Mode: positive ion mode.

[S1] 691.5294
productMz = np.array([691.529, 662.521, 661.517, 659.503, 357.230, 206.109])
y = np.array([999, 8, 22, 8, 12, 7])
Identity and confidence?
Reads as inorganic or metal-containing ion. A better scan would help confirm this. (p = 0.78). Eluted at 9.3 min.

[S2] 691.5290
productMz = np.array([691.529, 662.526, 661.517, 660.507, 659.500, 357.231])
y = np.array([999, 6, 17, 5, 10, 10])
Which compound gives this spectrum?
Reads as inorganic or metal-containing ion. (p = 0.80). Eluted at 9.3 min.

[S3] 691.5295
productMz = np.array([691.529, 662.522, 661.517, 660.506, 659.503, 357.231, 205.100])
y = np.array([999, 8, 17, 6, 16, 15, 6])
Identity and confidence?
Reads as inorganic or metal-containing ion. (p = 0.80). Eluted at 9.4 min.

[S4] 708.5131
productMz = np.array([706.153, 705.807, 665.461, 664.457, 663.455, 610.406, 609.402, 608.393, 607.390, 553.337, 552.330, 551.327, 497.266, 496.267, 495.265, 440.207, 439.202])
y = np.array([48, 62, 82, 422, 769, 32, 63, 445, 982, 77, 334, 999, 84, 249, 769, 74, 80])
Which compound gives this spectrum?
Tentative formulas, best first: C37H76NO7P2+, score 0.14. Eluted at 10.2 min.

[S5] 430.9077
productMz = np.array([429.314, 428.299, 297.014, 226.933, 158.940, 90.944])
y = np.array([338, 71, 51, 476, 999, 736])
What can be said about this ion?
Reads as inorganic or metal-containing ion. (p = 0.80). Eluted at 11.0 min.

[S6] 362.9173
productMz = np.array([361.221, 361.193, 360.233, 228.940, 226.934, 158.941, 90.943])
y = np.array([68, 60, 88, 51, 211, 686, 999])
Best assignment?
Reads as inorganic or metal-containing ion. (p = 0.80). Eluted at 11.0 min.

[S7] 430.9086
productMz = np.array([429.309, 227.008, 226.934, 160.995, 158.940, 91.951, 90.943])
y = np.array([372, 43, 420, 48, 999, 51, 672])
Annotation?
Reads as inorganic or metal-containing ion. (p = 0.80). Eluted at 11.1 min.

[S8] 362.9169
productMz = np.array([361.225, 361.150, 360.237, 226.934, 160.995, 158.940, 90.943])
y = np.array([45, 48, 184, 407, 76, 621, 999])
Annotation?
Reads as inorganic or metal-containing ion. (p = 0.80). Eluted at 11.1 min.

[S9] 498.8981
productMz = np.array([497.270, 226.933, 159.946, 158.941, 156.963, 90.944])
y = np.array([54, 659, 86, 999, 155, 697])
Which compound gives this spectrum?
Reads as inorganic or metal-containing ion. (p = 0.80). Eluted at 11.1 min.

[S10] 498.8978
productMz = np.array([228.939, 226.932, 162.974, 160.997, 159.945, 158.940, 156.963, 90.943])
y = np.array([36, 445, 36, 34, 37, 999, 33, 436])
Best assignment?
Reads as inorganic or metal-containing ion. (p = 0.80). Eluted at 11.2 min.

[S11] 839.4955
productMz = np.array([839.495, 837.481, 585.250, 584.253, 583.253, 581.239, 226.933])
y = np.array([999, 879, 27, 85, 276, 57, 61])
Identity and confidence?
Best ion formula, uncertain: C46H72NaO12+. Eluted at 11.2 min.

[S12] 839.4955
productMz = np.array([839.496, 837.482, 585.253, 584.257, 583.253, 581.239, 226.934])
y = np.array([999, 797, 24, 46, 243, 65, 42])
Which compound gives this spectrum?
Best ion formula, uncertain: C46H72NaO12+. Eluted at 11.3 min.

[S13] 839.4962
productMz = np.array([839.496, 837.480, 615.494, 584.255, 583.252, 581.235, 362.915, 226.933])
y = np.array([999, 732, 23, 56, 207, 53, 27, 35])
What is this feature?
Best ion formula, uncertain: C46H72NaO12+. Eluted at 11.3 min.

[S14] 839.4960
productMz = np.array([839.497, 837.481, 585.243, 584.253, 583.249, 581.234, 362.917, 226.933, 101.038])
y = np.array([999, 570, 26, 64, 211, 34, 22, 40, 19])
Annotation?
Best ion formula, uncertain: C46H72NaO12+. Eluted at 11.3 min.

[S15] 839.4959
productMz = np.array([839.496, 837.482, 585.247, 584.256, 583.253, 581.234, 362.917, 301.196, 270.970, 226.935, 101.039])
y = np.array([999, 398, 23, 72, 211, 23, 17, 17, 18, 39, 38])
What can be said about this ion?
Best ion formula, uncertain: C46H72NaO12+. Eluted at 11.4 min.

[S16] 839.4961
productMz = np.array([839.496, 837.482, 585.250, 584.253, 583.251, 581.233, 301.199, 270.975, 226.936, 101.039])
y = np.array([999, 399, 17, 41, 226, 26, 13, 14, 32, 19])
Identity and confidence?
Best ion formula, uncertain: C46H72NaO12+. Eluted at 11.4 min.

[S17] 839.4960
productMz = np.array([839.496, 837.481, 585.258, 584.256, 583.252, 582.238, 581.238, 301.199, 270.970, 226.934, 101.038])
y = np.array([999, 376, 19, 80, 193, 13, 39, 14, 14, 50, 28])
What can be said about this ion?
Best ion formula, uncertain: C46H72NaO12+. Eluted at 11.4 min.

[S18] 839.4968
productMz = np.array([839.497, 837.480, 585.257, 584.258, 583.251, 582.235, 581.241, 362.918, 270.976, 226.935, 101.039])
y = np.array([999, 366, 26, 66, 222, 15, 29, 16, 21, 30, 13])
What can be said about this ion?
Best ion formula, uncertain: C46H72NaO12+. Eluted at 11.5 min.

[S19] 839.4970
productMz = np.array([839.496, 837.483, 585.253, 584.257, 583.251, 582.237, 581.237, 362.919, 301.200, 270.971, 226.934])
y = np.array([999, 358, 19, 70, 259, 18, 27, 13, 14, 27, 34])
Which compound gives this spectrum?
Ion C46H72NaO12+, likely [M+Na]+ of C46H72O12; structure open. Eluted at 11.5 min.

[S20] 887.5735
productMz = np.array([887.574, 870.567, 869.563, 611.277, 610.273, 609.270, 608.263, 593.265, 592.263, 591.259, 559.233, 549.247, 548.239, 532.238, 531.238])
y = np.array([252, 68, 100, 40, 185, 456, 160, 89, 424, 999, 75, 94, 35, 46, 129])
ann = ["C55H75N4O6+ (precursor)", "", "C55H73N4O5+ (loss of H2O)", "", "", "C35H37N4O6+", "", "", "", "C35H35N4O5+", "C34H31N4O4+", "C33H33N4O4+", "", "", "C33H31N4O3+"]
What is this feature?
Best ion formula, uncertain: C55H75N4O6+. This spectrum alone may not be enough to confirm it. (p = 0.62). Eluted at 11.9 min.
Chance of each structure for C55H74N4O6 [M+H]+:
Bacteriochlorophyll B, CC=C1c2cc3[nH]c4c(c3C)C(=O)C(C(=O)OC)c4c3nc(cc4[nH]c(cc(n2)C1C)c(C(C)=O)c4C)C(C)C3CCC(=O)OCC=C(C)CCCC(C)CCCC(C)CCCC(C)C: 10%
C=Cc1c2[nH]c(c1C)C=C1NC(=C3c4[nH]c(c(C)c4C(=O)C3C(=O)OC)C=c3[nH]c(c(C=O)c3CC)=C2)C(CCC(=O)OCC=C(C)CCCC(C)CCCC(C)CCCC(C)C)C1C: 3%
not listed: 87%

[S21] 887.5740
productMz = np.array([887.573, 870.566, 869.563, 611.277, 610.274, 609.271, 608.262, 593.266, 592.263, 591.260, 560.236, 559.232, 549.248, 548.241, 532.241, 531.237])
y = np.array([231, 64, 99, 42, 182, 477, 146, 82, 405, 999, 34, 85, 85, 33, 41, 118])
ann = ["C55H75N4O6+ (precursor)", "", "C55H73N4O5+ (loss of H2O)", "", "", "C35H37N4O6+", "", "", "", "C35H35N4O5+", "", "C34H31N4O4+", "C33H33N4O4+", "", "", "C33H31N4O3+"]
Best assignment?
Best ion formula, uncertain: C55H75N4O6+. This spectrum alone may not be enough to confirm it. (p = 0.66). Eluted at 12.0 min.
Chance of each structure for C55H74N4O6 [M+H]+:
Bacteriochlorophyll B, CC=C1c2cc3[nH]c4c(c3C)C(=O)C(C(=O)OC)c4c3nc(cc4[nH]c(cc(n2)C1C)c(C(C)=O)c4C)C(C)C3CCC(=O)OCC=C(C)CCCC(C)CCCC(C)CCCC(C)C: 12%
C=Cc1c2[nH]c(c1C)C=C1NC(=C3c4[nH]c(c(C)c4C(=O)C3C(=O)OC)C=c3[nH]c(c(C=O)c3CC)=C2)C(CCC(=O)OCC=C(C)CCCC(C)CCCC(C)CCCC(C)C)C1C: 4%
not listed: 84%

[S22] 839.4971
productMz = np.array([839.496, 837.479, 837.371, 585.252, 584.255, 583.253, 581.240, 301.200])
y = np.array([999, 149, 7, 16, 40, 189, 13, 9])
ann = ["C46H72NaO12+ (precursor)", "", "", "", "", "C30H40NaO10+", "C30H38NaO10+", ""]
Which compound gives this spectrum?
Ion C46H72NaO12+, likely [M+Na]+ of C46H72O12; structure open. Class: Steroids and steroid derivatives. (p = 0.70). Eluted at 12.0 min.

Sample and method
Source given for the study: Rivulariaceae
Mass spectrometer: maXis
Study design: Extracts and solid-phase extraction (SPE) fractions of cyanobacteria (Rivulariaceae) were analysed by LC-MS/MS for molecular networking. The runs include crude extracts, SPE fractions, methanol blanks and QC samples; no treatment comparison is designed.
Method: C18 reversed phase LC-MS/MS, maXis Q-TOF, ESI
Dataset: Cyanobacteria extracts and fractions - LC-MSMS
Keywords: Rivulariaceae, Cyanobacteria
